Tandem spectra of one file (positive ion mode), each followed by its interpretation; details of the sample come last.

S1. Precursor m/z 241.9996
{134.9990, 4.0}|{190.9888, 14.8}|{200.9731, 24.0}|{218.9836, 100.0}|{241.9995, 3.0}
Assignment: Reads as inorganic or metal-containing ion. Retention time: 0.5 min.

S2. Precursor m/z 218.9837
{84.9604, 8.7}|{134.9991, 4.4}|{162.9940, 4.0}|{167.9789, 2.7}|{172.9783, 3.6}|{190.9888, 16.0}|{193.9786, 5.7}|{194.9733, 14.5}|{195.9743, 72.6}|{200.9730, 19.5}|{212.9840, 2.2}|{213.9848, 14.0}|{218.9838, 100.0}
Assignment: Reads as inorganic or metal-containing ion. Retention time: 0.6 min.

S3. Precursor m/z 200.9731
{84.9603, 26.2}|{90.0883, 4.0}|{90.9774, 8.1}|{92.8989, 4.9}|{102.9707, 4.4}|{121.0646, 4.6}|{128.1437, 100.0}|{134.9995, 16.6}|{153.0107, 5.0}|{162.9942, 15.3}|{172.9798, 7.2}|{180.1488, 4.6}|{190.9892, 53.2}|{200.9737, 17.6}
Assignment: Likely calcium adduct ion: CaC8H3NO3+. This scan alone may not settle the call. Retention time: 0.6 min.

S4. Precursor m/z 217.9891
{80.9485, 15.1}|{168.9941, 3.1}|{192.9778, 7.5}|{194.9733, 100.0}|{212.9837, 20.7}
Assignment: Reads as inorganic or metal-containing ion. Retention time: 0.6 min.

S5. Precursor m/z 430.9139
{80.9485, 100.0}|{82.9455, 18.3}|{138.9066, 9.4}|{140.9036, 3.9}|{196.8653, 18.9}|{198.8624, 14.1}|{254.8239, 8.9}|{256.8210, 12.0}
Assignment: Reads as inorganic or metal-containing ion. Retention time: 0.6 min.

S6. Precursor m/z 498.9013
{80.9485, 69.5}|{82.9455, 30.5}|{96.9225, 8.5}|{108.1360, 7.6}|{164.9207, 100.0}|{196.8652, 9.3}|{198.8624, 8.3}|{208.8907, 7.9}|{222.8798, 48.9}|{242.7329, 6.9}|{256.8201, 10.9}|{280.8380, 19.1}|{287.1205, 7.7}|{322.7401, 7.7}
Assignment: Reads as inorganic or metal-containing ion. Retention time: 0.6 min.

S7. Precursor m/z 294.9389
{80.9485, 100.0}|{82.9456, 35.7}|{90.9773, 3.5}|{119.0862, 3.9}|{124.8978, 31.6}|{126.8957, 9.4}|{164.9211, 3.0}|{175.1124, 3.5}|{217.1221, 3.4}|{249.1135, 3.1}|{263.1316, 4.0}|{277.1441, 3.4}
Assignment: Reads as inorganic or metal-containing ion. Retention time: 0.6 min.

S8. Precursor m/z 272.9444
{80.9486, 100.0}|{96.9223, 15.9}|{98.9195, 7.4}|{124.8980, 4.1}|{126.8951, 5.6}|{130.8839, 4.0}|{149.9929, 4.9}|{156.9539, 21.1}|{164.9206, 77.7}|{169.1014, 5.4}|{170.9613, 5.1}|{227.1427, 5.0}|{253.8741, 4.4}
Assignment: Reads as inorganic or metal-containing ion. Retention time: 0.6 min.

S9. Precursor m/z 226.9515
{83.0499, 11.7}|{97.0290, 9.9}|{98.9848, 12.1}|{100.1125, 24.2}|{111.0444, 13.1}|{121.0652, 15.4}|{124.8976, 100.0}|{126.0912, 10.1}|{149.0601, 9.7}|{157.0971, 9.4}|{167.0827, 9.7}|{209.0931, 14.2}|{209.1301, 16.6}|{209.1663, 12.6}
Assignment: Likely salt cluster ion: C3HO4F3Na3+. This scan alone may not settle the call. Retention time: 0.6 min.

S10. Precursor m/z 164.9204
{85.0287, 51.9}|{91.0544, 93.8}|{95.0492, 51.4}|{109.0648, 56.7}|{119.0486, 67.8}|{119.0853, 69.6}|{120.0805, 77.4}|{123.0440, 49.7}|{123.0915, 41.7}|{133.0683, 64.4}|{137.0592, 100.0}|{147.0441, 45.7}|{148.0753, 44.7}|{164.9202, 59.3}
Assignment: Not annotated. Retention time: 0.6 min.

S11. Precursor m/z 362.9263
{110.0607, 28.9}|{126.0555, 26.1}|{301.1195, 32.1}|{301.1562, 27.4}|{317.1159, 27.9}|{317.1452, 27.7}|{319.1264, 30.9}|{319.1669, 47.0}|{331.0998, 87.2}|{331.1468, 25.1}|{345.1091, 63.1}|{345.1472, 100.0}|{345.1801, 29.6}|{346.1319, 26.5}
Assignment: Reads as inorganic or metal-containing ion. This scan alone may not settle the call. Retention time: 0.6 min.

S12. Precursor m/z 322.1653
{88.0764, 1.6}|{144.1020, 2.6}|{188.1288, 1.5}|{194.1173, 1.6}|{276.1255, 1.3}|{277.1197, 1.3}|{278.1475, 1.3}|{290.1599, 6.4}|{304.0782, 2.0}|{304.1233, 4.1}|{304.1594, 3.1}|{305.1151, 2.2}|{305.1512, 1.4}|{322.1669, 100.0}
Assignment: Losses from the precursor: C2H6O to 276.1255. Low-mass fragments fit 144.1020 C7H14NO2+, 88.0764 C4H10NO+. Retention time: 0.6 min.

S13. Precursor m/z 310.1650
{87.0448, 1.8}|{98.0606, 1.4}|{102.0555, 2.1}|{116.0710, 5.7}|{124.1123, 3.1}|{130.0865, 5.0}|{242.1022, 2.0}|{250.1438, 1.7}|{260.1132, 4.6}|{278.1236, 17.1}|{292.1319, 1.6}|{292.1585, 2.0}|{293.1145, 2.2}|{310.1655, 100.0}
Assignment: Composition C16H24NO5+; not identified further. This scan alone may not settle the call. Retention time: 0.6 min.

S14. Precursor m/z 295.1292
{231.1140, 3.6} (C13H15N2O2+ (CH2O2 + H2O lost))|{232.0972, 2.1} (C13H14NO3+ (CH5NO2 lost))|{233.1285, 5.1} (C13H17N2O2+ (CH2O3 lost))|{235.1076, 2.4} (C12H15N2O3+ (C2H4O2 lost))|{249.1243, 5.2} (C13H17N2O3+ (CH2O2 lost))|{251.1380, 4.9}|{259.1085, 5.3} (C14H15N2O3+ (2 H2O lost))|{263.1035, 2.7} (C13H15N2O4+ (CH4O lost))|{263.1360, 5.0}|{277.0839, 4.2}|{277.1191, 22.2} (C14H17N2O4+ (H2O lost))|{277.1560, 10.4}|{278.1043, 2.8} (C14H16NO5+ (NH3 lost))|{295.1309, 100.0} (C14H19N2O5+ (precursor))
Assignment: C14H19N2O5+; most likely C14H18N2O5 as [M+H]+. No structure assigned. Retention time: 0.6 min.

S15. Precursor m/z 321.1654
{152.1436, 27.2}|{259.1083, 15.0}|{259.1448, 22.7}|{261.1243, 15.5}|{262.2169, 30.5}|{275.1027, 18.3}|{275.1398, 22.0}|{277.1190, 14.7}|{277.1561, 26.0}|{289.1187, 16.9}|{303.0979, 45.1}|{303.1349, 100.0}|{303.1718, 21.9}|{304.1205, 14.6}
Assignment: Best ion formula, uncertain: C13H25N2O7+. This ion alone may not settle the call. Retention time: 0.6 min.

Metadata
Source given for the study: environmental samples
MS platform: Q Exactive
Setting: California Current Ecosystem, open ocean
Extract: solid-phase extraction, PPL cartridge
Material: seawater dissolved organic matter
Dataset: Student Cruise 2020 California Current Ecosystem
